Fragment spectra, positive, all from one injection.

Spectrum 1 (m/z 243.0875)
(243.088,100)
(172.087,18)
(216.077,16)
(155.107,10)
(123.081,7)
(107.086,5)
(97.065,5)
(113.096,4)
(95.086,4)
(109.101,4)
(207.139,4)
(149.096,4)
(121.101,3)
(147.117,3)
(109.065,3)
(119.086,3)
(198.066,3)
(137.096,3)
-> Likely lumichrome, Cc1cc2nc3[nH]c(=O)[nH]c(=O)c3nc2cc1C or a close isomer (C12H10N4O2, [M+H]+). Retention 5.4 min.

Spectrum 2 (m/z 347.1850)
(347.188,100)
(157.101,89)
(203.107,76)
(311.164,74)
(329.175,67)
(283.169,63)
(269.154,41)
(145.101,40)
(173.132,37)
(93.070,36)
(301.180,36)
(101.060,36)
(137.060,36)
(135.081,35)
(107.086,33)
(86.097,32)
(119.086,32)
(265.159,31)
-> Neutral losses: H2O to 329.175, 2 H2O to 311.164, CH2O2 to 301.180, CH2O2 + H2O to 283.169. Low-mass fragments fit 173.132 C13H17+, 157.101 C12H13+, 119.086 C9H11+, 107.086 C8H11+, 101.060 C5H9O2+, 93.070 C7H9+. No confident formula. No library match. Retention 5.5 min.

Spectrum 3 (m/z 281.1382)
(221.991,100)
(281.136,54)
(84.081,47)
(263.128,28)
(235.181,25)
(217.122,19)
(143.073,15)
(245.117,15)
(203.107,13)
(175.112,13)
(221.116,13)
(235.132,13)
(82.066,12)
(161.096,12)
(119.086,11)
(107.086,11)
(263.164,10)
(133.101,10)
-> Neutral losses: H2O to 263.128, 2 H2O to 245.117, C2H4O2 to 221.116, CH2O2 + H2O to 217.122. Low-mass fragments fit 119.086 C9H11+, 107.086 C8H11+, 84.081 C5H10N+, 82.066 C5H8N+. No confident formula. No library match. Retention 5.2 min.

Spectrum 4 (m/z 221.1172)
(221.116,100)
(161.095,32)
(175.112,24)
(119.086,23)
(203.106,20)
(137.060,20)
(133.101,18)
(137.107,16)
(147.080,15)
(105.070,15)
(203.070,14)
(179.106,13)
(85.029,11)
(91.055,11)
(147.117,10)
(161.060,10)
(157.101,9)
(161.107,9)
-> Ion C13H17O3+, likely [M+H]+ of C13H16O3; structure open. Estimated probability 0.74. Retention 5.3 min.
Fragment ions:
85.029 = C4H5O2+
91.055 = C7H7+
105.070 = C8H9+
119.086 = C9H11+
137.060 = C8H9O2+
147.080 = C10H11O+
147.117 = C11H15+
157.101 = C12H13+
161.060 = C10H9O2+
161.095 = C11H13O+
175.112 = C12H15O+
203.106 = C13H15O2+
221.116 = C13H17O3+ precursor

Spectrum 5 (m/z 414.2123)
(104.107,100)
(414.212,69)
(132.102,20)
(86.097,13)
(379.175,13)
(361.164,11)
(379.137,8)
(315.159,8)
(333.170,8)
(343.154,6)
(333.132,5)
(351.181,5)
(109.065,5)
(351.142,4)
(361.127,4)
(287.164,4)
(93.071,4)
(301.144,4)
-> Tentative composition C20H32NO8+. This ion alone may not settle the call. Estimated probability 0.59. Retention 5.5 min.
Fragment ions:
86.097 = C5H12N+
93.071 = C7H9+
104.107 = C5H14NO+
109.065 = C7H9O+
132.102 = C6H14NO2+
287.164 = C18H23O3+
301.144 = C18H21O4+
315.159 = C19H23O4+
333.132 = C18H21O6+
333.170 = C19H25O5+
343.154 = C20H23O5+
351.181 = C19H27O6+
361.164 = C20H25O6+
379.175 = C20H27O7+
414.212 = C20H32NO8+ precursor

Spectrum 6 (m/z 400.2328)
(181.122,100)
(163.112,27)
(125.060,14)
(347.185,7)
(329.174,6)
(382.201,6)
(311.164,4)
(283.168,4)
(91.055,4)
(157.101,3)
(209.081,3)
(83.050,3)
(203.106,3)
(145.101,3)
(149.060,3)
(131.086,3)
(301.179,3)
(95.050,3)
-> Ion C20H34NO7+, likely [M+NH4]+ of C20H30O7; structure open. This scan alone may not settle the call. Estimated probability 0.77. Retention 5.5 min.
Fragment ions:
125.060 = C7H9O2+
163.112 = C11H15O+
181.122 = C11H17O2+
311.164 = C20H23O3+
329.174 = C20H25O4+
347.185 = C20H27O5+

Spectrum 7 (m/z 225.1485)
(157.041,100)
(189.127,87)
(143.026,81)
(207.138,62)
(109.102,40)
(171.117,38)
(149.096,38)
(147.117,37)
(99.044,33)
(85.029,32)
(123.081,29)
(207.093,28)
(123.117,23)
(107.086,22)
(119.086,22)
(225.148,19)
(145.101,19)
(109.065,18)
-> Ion C13H21O3+, likely [M+H]+ of C13H20O3; structure open. Estimated probability 0.96. Retention 5.3 min.
Fragment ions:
85.029 = C4H5O2+
99.044 = C5H7O2+
107.086 = C8H11+
109.065 = C7H9O+
109.102 = C8H13+
119.086 = C9H11+
123.117 = C9H15+
147.117 = C11H15+
149.096 = C10H13O+
171.117 = C13H15+
189.127 = C13H17O+
207.138 = C13H19O2+
225.148 = C13H21O3+ precursor

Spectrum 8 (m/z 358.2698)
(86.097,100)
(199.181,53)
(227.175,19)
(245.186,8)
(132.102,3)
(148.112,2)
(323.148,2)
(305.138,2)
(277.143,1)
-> Ion C18H36N3O4+, likely [M+H]+ of C18H35N3O4; structure open. Estimated probability 0.99. Retention 5.1 min.
Fragment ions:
86.097 = C5H12N+
199.181 = C11H23N2O+
227.175 = C12H23N2O2+
245.186 = C12H25N2O3+
Chance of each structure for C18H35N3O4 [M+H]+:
Leu-leu-leu, CC(C)CC(N)C(=O)NC(CC(C)C)C(=O)NC(CC(C)C)C(=O)O: 0.15
Ile-Ile-Ile, CCC(C)C(N)C(=O)NC(C(=O)NC(C(=O)O)C(C)CC)C(C)CC: 0.04
other: 0.81

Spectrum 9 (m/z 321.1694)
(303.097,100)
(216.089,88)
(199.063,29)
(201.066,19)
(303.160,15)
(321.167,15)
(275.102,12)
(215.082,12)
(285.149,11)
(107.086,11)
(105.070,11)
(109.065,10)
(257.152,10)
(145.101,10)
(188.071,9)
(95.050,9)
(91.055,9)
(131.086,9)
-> Ion C18H25O5+, likely [M+H]+ of C18H24O5; structure open. Some main peaks are unassigned, so the spectrum may be mixed. Retention 5.3 min.

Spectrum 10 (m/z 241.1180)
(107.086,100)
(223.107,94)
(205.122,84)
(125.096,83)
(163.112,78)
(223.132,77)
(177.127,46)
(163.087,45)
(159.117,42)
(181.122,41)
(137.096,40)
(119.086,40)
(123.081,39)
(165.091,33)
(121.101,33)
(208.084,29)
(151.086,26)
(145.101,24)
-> Ion C11H17N2O4+, likely [M+H]+ of C11H16N2O4; structure open. Estimated probability 0.80. Retention 5.4 min.
Fragment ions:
107.086 = C8H11+
119.086 = C9H11+
125.096 = C8H13O+
137.096 = C9H13O+
151.086 = C8H11N2O+
163.087 = C9H11N2O+
165.091 = C10H13O2+
208.084 = C10H12N2O3+•
223.107 = C11H15N2O3+

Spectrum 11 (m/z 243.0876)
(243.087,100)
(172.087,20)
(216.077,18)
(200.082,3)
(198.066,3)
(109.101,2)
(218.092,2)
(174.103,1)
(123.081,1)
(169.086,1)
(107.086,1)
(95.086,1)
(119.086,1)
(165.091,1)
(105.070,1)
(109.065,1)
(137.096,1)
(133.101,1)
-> Likely lumichrome, Cc1cc2nc3[nH]c(=O)[nH]c(=O)c3nc2cc1C or a close isomer (C12H10N4O2, [M+H]+). Estimated probability 0.88. Retention 5.3 min.
Fragment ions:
105.070 = C8H9+
119.086 = C9H11+
172.087 = C10H10N3+
198.066 = C11H8N3O+
200.082 = C11H10N3O+
216.077 = C11H10N3O2+
243.087 = C12H11N4O2+ precursor

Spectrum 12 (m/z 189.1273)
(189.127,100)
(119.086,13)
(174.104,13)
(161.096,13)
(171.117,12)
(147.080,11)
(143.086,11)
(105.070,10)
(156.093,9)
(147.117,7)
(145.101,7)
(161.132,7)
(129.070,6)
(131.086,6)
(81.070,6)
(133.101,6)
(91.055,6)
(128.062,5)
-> Neutral losses: H2O to 171.117, C2H4 to 161.096, C3H6 to 147.080, C2H6O to 143.086. Low-mass fragments fit 171.117 C13H15+, 161.132 C12H17+, 147.117 C11H15+, 143.086 C11H11+, 129.070 C10H9+, 119.086 C9H11+, 105.070 C8H9+, 91.055 C7H7+, 81.070 C6H9+. No confident formula. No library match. Retention 5.1 min.

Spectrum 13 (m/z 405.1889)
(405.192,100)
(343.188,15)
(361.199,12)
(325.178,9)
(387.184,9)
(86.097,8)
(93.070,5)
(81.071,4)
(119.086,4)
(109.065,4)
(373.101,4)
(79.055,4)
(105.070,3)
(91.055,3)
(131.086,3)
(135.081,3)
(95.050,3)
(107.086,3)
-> Neutral losses: CO2 to 361.199. Low-mass fragments fit 119.086 C9H11+, 109.065 C7H9O+, 107.086 C8H11+, 105.070 C8H9+, 93.070 C7H9+, 91.055 C7H7+, 86.097 C5H12N+. No confident formula. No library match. Retention 5.3 min.

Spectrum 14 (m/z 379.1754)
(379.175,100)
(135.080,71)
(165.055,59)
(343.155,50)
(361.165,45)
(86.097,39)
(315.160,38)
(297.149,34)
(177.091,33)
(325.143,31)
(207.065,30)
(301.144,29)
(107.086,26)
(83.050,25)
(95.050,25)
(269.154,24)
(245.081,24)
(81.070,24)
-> Neutral losses: H2O to 361.165, 2 H2O to 343.155, 3 H2O to 325.143, CH2O2 + H2O to 315.160. Low-mass fragments fit 107.086 C8H11+, 95.050 C6H7O+, 86.097 C5H12N+, 83.050 C5H7O+, 81.070 C6H9+. No confident formula. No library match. Retention 5.5 min.

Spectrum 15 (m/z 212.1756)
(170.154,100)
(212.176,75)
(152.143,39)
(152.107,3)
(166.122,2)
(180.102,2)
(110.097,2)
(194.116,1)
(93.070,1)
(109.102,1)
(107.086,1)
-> Ion C11H22N3O+, likely [M+H]+ of C11H21N3O; structure open. Estimated probability 0.82. Retention 5.2 min.
Fragment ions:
152.143 = C10H18N+
170.154 = C10H20NO+
212.176 = C11H22N3O+ precursor

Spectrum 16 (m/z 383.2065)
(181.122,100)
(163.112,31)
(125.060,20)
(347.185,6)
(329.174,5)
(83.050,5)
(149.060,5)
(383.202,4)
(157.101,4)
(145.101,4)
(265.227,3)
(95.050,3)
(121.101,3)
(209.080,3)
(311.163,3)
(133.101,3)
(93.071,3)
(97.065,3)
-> Ion C20H31O7+, likely [M+H]+ of C20H30O7; structure open. Estimated probability 0.71. Retention 5.3 min.
Fragment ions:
83.050 = C5H7O+
125.060 = C7H9O2+
149.060 = C9H9O2+
163.112 = C11H15O+
181.122 = C11H17O2+
329.174 = C20H25O4+
347.185 = C20H27O5+

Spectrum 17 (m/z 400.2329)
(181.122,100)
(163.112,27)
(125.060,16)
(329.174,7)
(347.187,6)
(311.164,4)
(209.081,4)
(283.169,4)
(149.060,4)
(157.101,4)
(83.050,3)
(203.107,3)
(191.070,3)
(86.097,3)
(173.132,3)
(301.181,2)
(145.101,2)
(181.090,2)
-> Ion C20H34NO7+, likely [M+NH4]+ of C20H30O7; structure open. This scan alone may not settle the call. Estimated probability 0.71. Retention 5.3 min.
Fragment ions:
125.060 = C7H9O2+
163.112 = C11H15O+
181.122 = C11H17O2+
311.164 = C20H23O3+
329.174 = C20H25O4+

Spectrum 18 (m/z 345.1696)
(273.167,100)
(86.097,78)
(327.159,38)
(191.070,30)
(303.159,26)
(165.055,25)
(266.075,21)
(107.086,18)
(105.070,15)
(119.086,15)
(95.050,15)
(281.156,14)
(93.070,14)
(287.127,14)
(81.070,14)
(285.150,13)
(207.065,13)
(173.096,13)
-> Neutral losses: H2O to 327.159, C2H2O to 303.159, C2H4O2 to 285.150. Low-mass fragments fit 119.086 C9H11+, 107.086 C8H11+, 105.070 C8H9+, 95.050 C6H7O+, 93.070 C7H9+, 86.097 C5H12N+, 81.070 C6H9+. No confident formula. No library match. Retention 5.5 min.

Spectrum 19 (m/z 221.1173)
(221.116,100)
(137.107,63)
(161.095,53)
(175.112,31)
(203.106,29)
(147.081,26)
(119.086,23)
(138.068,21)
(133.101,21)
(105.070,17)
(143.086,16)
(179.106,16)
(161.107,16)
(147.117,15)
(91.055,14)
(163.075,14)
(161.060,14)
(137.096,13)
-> Neutral losses: H2O to 203.106, CH2O2 to 175.112, C2H4O2 to 161.095, C2H2O3 to 147.117. Low-mass fragments fit 161.107 C10H13N2+, 147.117 C11H15+, 143.086 C11H11+, 137.096 C9H13O+, 119.086 C9H11+, 105.070 C8H9+, 91.055 C7H7+. No confident formula. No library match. Retention 5.2 min.

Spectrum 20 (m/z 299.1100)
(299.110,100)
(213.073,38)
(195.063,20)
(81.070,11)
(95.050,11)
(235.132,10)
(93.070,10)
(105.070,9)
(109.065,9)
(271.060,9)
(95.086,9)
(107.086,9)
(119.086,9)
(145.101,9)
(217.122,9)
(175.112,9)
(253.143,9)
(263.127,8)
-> Low-mass fragments fit 119.086 C9H11+, 109.065 C7H9O+, 107.086 C8H11+, 105.070 C8H9+, 95.086 C7H11+, 95.050 C6H7O+, 93.070 C7H9+, 81.070 C6H9+. No confident formula. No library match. Retention 5.1 min.

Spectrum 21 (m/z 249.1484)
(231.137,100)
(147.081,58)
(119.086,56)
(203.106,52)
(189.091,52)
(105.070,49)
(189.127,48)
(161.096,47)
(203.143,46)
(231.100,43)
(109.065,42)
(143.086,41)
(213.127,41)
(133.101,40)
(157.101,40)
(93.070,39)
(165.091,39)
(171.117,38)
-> Neutral losses: H2O to 231.137, CH2O2 to 203.143, C2H6O to 203.106, C2H4O2 to 189.127. Low-mass fragments fit 171.117 C13H15+, 157.101 C12H13+, 143.086 C11H11+, 119.086 C9H11+, 109.065 C7H9O+, 105.070 C8H9+, 93.070 C7H9+. No confident formula. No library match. Retention 5.3 min.

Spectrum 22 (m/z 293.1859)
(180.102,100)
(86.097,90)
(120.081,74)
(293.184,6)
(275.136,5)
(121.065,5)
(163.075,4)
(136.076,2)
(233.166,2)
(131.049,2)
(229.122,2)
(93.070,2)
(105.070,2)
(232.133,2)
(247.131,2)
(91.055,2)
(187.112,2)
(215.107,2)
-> Tentatively COC(=O)C(Cc1ccccc1)NC(=O)C(N)CC(C)C or a related isomer (C16H24N2O3, [M+H]+). Likely class: Carboxylic acids and derivatives. Estimated probability 0.69. Retention 5.3 min.
Fragment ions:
86.097 = C5H12N+
120.081 = C8H10N+
121.065 = C8H9O+
163.075 = C10H11O2+
180.102 = C10H14NO2+
293.184 = C16H25N2O3+ precursor
Chance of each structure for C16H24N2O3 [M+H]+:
COC(=O)C(Cc1ccccc1)NC(=O)C(N)CC(C)C: 0.69
other: 0.31

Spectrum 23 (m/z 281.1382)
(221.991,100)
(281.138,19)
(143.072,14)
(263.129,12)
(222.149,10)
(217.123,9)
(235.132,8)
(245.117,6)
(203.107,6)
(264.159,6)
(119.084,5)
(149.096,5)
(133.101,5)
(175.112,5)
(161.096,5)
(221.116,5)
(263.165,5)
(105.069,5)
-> Ion formula C15H21O5+; adduct and structure open. This scan alone may not settle the call. Some main peaks are unassigned, so the spectrum may be mixed. Retention 5.4 min.

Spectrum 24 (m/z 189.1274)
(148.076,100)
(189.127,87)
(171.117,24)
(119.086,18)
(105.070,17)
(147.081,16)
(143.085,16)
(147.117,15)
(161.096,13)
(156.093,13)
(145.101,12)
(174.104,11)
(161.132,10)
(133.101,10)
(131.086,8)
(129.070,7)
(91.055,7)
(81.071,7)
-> Ion formula C13H17O+; adduct and structure open. Estimated probability 1.00. Retention 5.2 min.
Fragment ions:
81.071 = C6H9+
91.055 = C7H7+
105.070 = C8H9+
119.086 = C9H11+
129.070 = C10H9+
143.085 = C11H11+
147.081 = C10H11O+
147.117 = C11H15+
156.093 = C12H12+•
161.096 = C11H13O+
161.132 = C12H17+
171.117 = C13H15+
174.104 = C12H14O+•
189.127 = C13H17O+ precursor

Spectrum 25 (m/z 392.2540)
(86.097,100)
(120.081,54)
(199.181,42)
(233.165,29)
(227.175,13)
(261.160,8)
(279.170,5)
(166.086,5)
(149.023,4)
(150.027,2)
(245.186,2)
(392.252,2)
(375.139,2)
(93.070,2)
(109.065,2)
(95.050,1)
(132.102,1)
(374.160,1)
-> Tentatively Leu-Leu-Phe, CC(C)CC(N)C(=O)NC(CC(C)C)C(=O)NC(Cc1ccccc1)C(=O)O or a related isomer (C21H33N3O4, [M+H]+). Likely class: Polypeptides. Estimated probability 0.52. Retention 5.6 min.
Fragment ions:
86.097 = C5H12N+
120.081 = C8H10N+
149.023 = C8H5O3+
166.086 = C9H12NO2+
199.181 = C11H23N2O+
227.175 = C12H23N2O2+
233.165 = C14H21N2O+
261.160 = C15H21N2O2+
279.170 = C15H23N2O3+
392.252 = C21H34N3O4+ precursor
Chance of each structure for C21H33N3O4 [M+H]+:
Leu-Leu-Phe, CC(C)CC(N)C(=O)NC(CC(C)C)C(=O)NC(Cc1ccccc1)C(=O)O: 0.21
Ile-Leu-Phe, CCC(C)C(N)C(=O)NC(CC(C)C)C(=O)NC(Cc1ccccc1)C(=O)O: 0.05
Leu-Ile-Phe, CCC(C)C(NC(=O)C(N)CC(C)C)C(=O)NC(Cc1ccccc1)C(=O)O: 0.05
Ile-Ile-Phe, CCC(C)C(N)C(=O)NC(C(=O)NC(Cc1ccccc1)C(=O)O)C(C)CC: 0.04
other: 0.65

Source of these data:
Source given for the study: environmental samples
Instrument: Q Exactive
Study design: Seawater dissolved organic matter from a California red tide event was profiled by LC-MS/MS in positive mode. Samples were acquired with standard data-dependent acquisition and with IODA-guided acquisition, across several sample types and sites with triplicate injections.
Method: IODA acquisition, positive mode
Material: seawater dissolved organic matter
Title: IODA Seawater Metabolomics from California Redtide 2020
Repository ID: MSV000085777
